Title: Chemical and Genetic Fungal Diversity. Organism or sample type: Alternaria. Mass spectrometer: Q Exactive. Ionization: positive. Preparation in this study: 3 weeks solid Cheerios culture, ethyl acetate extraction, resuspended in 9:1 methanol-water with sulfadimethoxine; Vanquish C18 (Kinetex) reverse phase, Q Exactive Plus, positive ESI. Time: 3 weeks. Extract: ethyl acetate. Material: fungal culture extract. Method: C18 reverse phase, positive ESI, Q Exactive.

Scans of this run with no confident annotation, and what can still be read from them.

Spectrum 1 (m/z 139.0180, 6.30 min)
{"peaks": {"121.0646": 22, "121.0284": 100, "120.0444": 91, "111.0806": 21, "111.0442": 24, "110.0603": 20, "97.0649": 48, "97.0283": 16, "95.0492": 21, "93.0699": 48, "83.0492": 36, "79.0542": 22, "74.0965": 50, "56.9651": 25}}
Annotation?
Reads as calcium adduct ion (CaC4H7N2O+). A better scan would help confirm this. Confidence 0.77.

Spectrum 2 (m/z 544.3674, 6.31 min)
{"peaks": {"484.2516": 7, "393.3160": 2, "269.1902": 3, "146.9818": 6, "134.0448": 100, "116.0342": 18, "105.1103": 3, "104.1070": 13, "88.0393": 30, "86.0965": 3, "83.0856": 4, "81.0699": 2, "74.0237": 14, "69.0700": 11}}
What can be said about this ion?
Low-mass fragments fit 116.0342 C4H6NO3+, 104.1070 C5H14NO+, 88.0393 C3H6NO2+, 74.0237 C2H4NO2+, 69.0700 C5H9+. Formula candidates: C29H54NO6S+ 0.21.

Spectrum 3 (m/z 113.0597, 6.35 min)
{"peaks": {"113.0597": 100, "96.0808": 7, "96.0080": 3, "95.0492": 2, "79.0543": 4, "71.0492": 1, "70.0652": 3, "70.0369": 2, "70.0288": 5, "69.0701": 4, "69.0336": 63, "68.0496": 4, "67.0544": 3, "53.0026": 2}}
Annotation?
[M+H-H2O]+ of C6H10O3; best candidate, uncertain: (Hydroxyethyl)methacrylate, C=C(C)C(=O)OCCO. Confidence 0.67.
Chance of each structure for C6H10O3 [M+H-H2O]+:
(Hydroxyethyl)methacrylate, C=C(C)C(=O)OCCO, p=67%
not listed, p=33%
Assigned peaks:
67.0544 = C5H7+ (loss of CH2O2)
69.0336 = C4H5O+ (loss of C2H4O)
69.0701 = C5H9+ (loss of CO2)
113.0597 = C6H9O2+ precursor

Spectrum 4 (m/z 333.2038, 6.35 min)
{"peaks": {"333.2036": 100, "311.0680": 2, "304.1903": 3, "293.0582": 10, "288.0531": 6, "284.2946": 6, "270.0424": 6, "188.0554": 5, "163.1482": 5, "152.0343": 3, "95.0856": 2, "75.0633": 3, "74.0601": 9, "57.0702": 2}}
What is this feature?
Best ion formula, uncertain: C18H30NaO4+. A better scan would help confirm this.

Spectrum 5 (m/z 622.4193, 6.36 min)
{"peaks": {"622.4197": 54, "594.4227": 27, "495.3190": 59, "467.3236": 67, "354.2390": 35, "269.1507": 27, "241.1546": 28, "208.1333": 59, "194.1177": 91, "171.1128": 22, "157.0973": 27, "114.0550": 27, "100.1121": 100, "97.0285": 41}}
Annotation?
C32H56N5O7+; most likely C32H55N5O7 as [M+H]+. No structure assigned. A better scan would help confirm this. Confidence 0.75.
Chance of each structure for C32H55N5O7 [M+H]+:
Homodestcardin, CCC(C)C1NC(=O)C2C(C)CCN2C(=O)C(CC(C)C)OC(=O)CCNC(=O)C(C)N(C)C(=O)C(C(C)CC)N(C)C1=O, p=28%
CCC(C)C1C(=O)N(C)C(C)C(=O)NCCC(=O)OC(CC(C)C)C(=O)N2CCCC2C(=O)NC(C)(C(C)CC)C(=O)N1C, p=4%
not listed, p=68%
Assigned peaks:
97.0285 = C5H5O2+
100.1121 = C6H14N+
114.0550 = C5H8NO2+
157.0973 = C7H13N2O2+
171.1128 = C8H15N2O2+
194.1177 = C11H16NO2+
208.1333 = C12H18NO2+
241.1546 = C12H21N2O3+
354.2390 = C18H32N3O4+
467.3236 = C24H43N4O5+
594.4227 = C31H56N5O6+ (loss of CO)
622.4197 = C32H56N5O7+ precursor

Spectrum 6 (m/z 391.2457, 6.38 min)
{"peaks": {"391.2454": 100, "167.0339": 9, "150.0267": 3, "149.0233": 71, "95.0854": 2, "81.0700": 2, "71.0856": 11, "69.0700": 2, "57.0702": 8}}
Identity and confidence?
C21H36NaO5+; most likely C21H36O5 as [M+Na]+. No structure assigned. A better scan would help confirm this. Confidence 0.89.
Assigned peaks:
57.0702 = C4H9+
71.0856 = C5H11+
149.0233 = C8H5O3+
167.0339 = C8H7O4+
391.2454 = C21H36NaO5+ precursor

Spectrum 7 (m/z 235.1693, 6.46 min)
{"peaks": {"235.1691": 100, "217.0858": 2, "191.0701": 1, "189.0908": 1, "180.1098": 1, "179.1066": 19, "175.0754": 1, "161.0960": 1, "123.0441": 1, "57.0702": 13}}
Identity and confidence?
[M+H]+ of C15H22O2, probably 3,5-Ditert-butyl-4-hydroxybenzaldehyde, CC(C)(C)c1cc(C=O)cc(C(C)(C)C)c1O. Confidence 0.87.
Chance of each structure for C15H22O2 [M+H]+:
3,5-Ditert-butyl-4-hydroxybenzaldehyde, CC(C)(C)c1cc(C=O)cc(C(C)(C)C)c1O, p=87%
3,5-Di-tert-butylsalicylaldehyde, CC(C)(C)c1cc(C=O)c(O)c(C(C)(C)C)c1, p=6%
not listed, p=7%
Assigned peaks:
57.0702 = C4H9+ (*C(C)(C)C)
123.0441 = C7H7O2+
179.1066 = C11H15O2+ (*c1cc(C=O)cc(C(C)(C)C)c1O)
235.1691 = C15H23O2+ precursor

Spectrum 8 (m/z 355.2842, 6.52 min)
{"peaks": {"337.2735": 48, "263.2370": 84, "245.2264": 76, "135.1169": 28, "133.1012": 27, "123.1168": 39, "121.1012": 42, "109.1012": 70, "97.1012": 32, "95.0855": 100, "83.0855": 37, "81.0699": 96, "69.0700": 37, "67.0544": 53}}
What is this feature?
C21H39O4+; most likely C21H38O4 as [M+H]+. No structure assigned. Confidence 0.97.
Assigned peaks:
67.0544 = C5H7+
69.0700 = C5H9+
81.0699 = C6H9+
83.0855 = C6H11+
95.0855 = C7H11+
97.1012 = C7H13+
109.1012 = C8H13+
121.1012 = C9H13+
123.1168 = C9H15+
133.1012 = C10H13+
135.1169 = C10H15+
245.2264 = C18H29+
263.2370 = C18H31O+ (loss of C3H8O3)
337.2735 = C21H37O3+ (loss of H2O)

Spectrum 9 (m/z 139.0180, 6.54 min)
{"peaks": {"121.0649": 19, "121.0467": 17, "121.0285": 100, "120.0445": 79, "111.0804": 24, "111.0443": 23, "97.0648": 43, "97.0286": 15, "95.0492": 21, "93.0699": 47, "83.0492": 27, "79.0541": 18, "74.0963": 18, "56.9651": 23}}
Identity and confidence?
Reads as calcium adduct ion (CaC4H7N2O+). A better scan would help confirm this. Confidence 0.77.

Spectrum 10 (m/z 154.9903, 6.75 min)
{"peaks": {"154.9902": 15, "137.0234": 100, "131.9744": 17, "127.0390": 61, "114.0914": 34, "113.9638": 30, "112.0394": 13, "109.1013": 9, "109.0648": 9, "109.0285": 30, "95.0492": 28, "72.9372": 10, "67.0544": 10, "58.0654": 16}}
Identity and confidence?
Reads as iron adduct ion (FeC4H7N2O+). A better scan would help confirm this. Confidence 0.91.

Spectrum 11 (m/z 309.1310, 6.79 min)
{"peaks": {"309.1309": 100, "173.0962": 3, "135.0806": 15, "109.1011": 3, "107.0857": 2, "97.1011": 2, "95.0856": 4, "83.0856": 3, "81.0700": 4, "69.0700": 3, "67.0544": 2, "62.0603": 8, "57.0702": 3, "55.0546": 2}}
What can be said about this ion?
Best ion formula, uncertain: C14H22NaO6+. A better scan would help confirm this. Confidence 0.73.
Assigned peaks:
55.0546 = C4H7+
57.0702 = C4H9+
67.0544 = C5H7+
69.0700 = C5H9+
81.0700 = C6H9+
83.0856 = C6H11+
95.0856 = C7H11+
97.1011 = C7H13+
107.0857 = C8H11+
109.1011 = C8H13+
135.0806 = C9H11O+
173.0962 = C12H13O+
309.1309 = C14H22NaO6+ precursor

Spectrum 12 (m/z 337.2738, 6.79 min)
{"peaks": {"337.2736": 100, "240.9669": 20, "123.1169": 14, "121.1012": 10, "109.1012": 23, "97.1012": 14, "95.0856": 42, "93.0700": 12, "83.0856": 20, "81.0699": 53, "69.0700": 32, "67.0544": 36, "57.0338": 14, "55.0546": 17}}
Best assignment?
A weak lead: MG 18:2, C21H38O4, [M+H-H2O]+. Confidence 0.70.
Assigned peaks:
55.0546 = C4H7+
57.0338 = C3H5O+
67.0544 = C5H7+
69.0700 = C5H9+
81.0699 = C6H9+
83.0856 = C6H11+
93.0700 = C7H9+
95.0856 = C7H11+
97.1012 = C7H13+
109.1012 = C8H13+
121.1012 = C9H13+
123.1169 = C9H15+
337.2736 = C21H37O3+ precursor

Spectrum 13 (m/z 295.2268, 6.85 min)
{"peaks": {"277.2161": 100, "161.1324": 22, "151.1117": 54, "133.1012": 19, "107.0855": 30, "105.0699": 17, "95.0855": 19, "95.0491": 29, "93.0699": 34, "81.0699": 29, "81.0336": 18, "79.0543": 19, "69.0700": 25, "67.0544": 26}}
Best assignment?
A weak lead: FA 18:3;O, C18H30O3, [M+H]+. Confidence 0.56.
Assigned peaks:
67.0544 = C5H7+
69.0700 = C5H9+
79.0543 = C6H7+
81.0336 = C5H5O+
81.0699 = C6H9+
93.0699 = C7H9+
95.0491 = C6H7O+
95.0855 = C7H11+
105.0699 = C8H9+
107.0855 = C8H11+
133.1012 = C10H13+
151.1117 = C10H15O+
161.1324 = C12H17+
277.2161 = C18H29O2+ (loss of H2O)

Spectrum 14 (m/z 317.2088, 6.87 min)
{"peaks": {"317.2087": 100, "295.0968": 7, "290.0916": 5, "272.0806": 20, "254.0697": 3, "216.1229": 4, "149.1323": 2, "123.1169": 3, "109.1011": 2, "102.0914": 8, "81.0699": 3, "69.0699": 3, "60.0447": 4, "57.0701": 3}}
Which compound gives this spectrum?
Best ion formula, uncertain: C18H30NaO3+.

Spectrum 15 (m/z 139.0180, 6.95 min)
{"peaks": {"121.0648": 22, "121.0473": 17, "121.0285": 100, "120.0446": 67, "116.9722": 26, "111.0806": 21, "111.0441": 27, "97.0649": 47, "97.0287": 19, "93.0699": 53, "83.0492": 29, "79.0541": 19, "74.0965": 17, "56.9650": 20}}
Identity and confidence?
Reads as calcium adduct ion (CaC4H7N2O+). A better scan would help confirm this. Confidence 0.77.
